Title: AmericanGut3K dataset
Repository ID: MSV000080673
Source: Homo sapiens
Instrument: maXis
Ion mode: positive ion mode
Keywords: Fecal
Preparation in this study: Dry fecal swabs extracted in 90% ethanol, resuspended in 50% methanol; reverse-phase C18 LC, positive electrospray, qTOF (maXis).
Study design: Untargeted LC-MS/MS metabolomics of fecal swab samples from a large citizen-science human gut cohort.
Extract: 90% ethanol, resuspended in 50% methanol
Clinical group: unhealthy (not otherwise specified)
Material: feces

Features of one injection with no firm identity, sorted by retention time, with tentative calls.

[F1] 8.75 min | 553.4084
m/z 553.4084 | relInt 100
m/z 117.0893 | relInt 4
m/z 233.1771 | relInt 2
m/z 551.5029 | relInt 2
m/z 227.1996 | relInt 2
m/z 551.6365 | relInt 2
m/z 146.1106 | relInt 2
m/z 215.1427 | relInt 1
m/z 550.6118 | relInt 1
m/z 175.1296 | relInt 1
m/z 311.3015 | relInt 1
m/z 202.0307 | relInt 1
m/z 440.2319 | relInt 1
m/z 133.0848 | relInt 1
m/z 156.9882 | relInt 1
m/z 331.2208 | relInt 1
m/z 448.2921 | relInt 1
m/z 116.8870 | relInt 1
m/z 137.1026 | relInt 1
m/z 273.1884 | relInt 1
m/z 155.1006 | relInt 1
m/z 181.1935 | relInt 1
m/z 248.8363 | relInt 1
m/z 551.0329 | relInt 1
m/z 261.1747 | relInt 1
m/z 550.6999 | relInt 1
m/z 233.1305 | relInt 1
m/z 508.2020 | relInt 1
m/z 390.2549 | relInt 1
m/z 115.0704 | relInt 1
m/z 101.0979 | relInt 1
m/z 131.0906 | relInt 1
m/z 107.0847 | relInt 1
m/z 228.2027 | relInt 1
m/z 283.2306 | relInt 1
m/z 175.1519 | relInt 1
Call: Tentative composition C30H58NaO7+. Another ion of the same compound would help confirm this.

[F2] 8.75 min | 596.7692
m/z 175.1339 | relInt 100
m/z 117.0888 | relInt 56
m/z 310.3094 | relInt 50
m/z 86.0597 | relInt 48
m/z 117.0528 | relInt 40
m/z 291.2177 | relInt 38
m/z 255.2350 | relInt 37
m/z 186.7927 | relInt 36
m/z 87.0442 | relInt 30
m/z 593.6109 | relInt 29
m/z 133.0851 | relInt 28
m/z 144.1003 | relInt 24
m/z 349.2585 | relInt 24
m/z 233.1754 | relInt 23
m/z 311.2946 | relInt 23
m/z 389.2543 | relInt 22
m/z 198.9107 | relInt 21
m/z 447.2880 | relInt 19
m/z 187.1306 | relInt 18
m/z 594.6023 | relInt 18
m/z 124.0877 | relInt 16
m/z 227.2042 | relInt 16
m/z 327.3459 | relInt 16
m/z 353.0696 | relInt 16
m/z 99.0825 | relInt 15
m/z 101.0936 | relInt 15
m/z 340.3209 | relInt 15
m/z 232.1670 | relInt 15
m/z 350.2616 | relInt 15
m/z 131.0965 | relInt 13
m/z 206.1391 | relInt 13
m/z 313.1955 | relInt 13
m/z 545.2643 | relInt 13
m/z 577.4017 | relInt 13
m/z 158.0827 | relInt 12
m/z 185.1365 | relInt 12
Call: Low-mass fragments fit 87.0442 C4H7O2+, 86.0597 C4H8NO+.

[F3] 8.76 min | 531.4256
m/z 227.2009 | relInt 100 | ion C14H27O2+
m/z 199.1679 | relInt 51 | ion C12H23O2+
m/z 171.1369 | relInt 25 | ion C10H19O2+
m/z 255.2329 | relInt 25 | ion C16H31O2+
m/z 200.1735 | relInt 15
m/z 228.2032 | relInt 10
m/z 117.0911 | relInt 9 | ion C6H13O2+
m/z 529.3318 | relInt 7
m/z 198.9121 | relInt 6
m/z 312.2948 | relInt 5
m/z 175.1334 | relInt 5 | ion C9H19O3+
m/z 233.1749 | relInt 5 | ion C12H25O4+
m/z 172.1415 | relInt 5
Call: Tentative composition C30H59O7+.
Structure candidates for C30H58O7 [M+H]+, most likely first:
  CCCCCCCCCCCC(=O)OCCOCCOCCOCCOC(=O)CCCCCCCCC: 48%
  something else: 52%

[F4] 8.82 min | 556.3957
m/z 117.0905 | relInt 100 | ion C6H13O2+
m/z 175.1315 | relInt 65 | ion C9H19O3+
m/z 186.1245 | relInt 36
m/z 233.1731 | relInt 33 | ion C12H25O4+
m/z 146.1139 | relInt 27
m/z 215.1485 | relInt 27
m/z 227.2006 | relInt 16 | ion C14H27O2+
m/z 244.1711 | relInt 16
m/z 553.4139 | relInt 15
m/z 554.4076 | relInt 13
m/z 195.8017 | relInt 12
m/z 509.4056 | relInt 11
m/z 81.0309 | relInt 11
m/z 447.2859 | relInt 11
m/z 554.4541 | relInt 11
m/z 371.2296 | relInt 10
m/z 118.0970 | relInt 10
m/z 77.0607 | relInt 9
m/z 291.2141 | relInt 9
m/z 108.0853 | relInt 9
m/z 373.3896 | relInt 9
m/z 176.1419 | relInt 9 | ion C12H18N+
m/z 87.0429 | relInt 8 | ion C4H7O2+
m/z 204.1530 | relInt 8
m/z 255.1557 | relInt 8
m/z 228.1997 | relInt 7
m/z 99.0790 | relInt 6
m/z 389.2484 | relInt 6
m/z 545.3699 | relInt 6
m/z 234.1799 | relInt 6
m/z 349.2603 | relInt 6
m/z 245.1700 | relInt 5
m/z 255.2329 | relInt 5 | ion C16H31O2+
m/z 262.7060 | relInt 5
m/z 389.7742 | relInt 5
Call: Tentative composition C34H54NO5+. A better scan would help confirm this.

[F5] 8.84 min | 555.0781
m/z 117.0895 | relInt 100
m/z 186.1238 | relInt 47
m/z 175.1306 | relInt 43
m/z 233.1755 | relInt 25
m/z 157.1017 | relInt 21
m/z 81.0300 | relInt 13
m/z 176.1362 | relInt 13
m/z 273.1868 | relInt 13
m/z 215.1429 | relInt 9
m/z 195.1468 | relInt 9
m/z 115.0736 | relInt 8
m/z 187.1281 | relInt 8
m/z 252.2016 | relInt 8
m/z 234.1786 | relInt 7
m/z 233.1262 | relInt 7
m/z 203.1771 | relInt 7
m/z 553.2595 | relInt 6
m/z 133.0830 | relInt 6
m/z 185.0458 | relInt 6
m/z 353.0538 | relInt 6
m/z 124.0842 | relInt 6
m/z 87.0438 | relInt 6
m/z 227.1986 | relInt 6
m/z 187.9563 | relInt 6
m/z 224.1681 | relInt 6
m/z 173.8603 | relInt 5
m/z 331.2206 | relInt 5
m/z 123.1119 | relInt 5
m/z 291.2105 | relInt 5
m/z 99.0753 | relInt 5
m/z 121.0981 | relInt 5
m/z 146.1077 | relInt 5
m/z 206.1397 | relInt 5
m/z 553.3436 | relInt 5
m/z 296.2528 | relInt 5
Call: Low-mass fragments fit 157.1017 C12H13+, 87.0438 C4H7O2+.

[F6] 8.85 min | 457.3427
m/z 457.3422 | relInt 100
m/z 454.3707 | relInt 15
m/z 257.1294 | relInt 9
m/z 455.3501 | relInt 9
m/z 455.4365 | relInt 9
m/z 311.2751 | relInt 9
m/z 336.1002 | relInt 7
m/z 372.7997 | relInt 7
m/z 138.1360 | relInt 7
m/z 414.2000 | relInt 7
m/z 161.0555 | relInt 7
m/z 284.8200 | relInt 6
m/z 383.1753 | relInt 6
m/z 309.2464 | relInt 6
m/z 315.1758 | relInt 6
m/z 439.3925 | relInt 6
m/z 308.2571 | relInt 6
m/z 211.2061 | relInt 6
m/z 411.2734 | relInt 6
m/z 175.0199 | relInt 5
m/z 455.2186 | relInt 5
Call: Tentative composition C28H45N2O3+. A better scan would help confirm this.

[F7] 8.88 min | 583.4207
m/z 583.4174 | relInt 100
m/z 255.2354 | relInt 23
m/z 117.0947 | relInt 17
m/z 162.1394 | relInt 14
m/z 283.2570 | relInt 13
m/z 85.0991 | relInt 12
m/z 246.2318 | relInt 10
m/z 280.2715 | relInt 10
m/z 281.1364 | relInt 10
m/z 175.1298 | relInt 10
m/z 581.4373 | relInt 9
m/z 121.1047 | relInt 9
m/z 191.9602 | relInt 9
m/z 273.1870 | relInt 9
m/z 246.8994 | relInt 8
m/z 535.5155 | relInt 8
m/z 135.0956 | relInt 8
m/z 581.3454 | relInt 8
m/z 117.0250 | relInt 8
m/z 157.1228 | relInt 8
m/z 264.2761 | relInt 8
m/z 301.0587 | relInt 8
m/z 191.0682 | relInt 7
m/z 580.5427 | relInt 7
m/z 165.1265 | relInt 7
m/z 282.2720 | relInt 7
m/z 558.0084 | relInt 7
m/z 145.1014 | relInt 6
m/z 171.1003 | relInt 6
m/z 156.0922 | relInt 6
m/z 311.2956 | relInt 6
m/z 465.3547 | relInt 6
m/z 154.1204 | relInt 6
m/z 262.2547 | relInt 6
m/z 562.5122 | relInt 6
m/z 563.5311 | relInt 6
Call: Low-mass fragments fit 157.1228 C9H17O2+, 145.1014 C11H13+.

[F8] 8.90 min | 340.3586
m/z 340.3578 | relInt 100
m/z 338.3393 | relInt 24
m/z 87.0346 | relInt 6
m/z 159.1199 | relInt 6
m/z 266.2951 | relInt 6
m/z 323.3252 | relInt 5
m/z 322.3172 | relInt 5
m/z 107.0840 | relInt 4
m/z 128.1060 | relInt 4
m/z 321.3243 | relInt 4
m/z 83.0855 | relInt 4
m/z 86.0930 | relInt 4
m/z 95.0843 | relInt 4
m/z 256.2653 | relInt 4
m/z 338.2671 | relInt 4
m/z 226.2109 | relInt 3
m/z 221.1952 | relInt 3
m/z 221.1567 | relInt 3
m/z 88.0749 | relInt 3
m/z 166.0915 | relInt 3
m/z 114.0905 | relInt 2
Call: Tentative composition C22H46NO+. A better scan would help confirm this.
